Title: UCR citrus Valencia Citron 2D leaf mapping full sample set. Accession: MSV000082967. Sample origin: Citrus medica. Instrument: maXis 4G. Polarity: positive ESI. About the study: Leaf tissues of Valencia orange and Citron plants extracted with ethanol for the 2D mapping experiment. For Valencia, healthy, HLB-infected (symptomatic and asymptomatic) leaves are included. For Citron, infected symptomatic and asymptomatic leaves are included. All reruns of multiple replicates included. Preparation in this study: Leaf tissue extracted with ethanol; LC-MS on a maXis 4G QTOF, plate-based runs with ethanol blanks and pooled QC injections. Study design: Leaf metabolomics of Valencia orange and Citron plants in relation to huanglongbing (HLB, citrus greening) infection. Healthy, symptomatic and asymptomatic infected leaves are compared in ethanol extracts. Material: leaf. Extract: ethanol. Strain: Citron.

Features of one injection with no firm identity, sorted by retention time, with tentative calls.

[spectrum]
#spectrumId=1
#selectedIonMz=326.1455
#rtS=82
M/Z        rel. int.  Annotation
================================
85.028     26         C4H5O2+
97.027     44         C5H5O2+
105.019    80         C3H5O4+
109.027    17         C6H5O2+
111.117    16         C8H15+
117.088    15
127.037    69         C6H7O3+ (loss of C6H17NO6)
129.064    11
145.049    100        C6H9O4+ (loss of C6H15NO5)
147.043    15         C9H7O2+ (loss of C3H17NO7)
159.031    16
161.036    16
163.041    18
165.058    25
203.056    12
231.051    53         C9H11O7+ (loss of C3H13NO2)
249.058    40         C9H13O8+ (loss of C3H11NO)
273.072    13
279.072    38
282.999    13
298.071    12
326.149    29
ID: Tentative composition C12H24NO9+. The call may need more than this one scan.

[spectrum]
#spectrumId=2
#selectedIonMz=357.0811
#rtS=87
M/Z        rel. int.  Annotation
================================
119.047    8
119.083    5
127.125    6
137.073    5
146.186    11
147.043    100        C9H7O2+
148.049    17
195.975    5
263.087    5
338.820    8
339.271    3
342.183    5
355.245    3
ID: [M+H]+ of C15H16O10; a weak lead is Coumaroyl + C6H9O8, O=C(C=Cc1ccc(O)cc1)OC(C(=O)O)C(O)C(O)C(O)C(=O)O or something close to it. This ion alone may not settle the call.

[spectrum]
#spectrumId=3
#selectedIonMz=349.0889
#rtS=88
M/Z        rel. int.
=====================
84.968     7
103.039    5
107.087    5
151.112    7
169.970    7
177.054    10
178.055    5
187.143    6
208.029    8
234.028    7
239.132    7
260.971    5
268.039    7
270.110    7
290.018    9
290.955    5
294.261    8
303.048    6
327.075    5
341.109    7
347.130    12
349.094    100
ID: No confident formula. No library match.
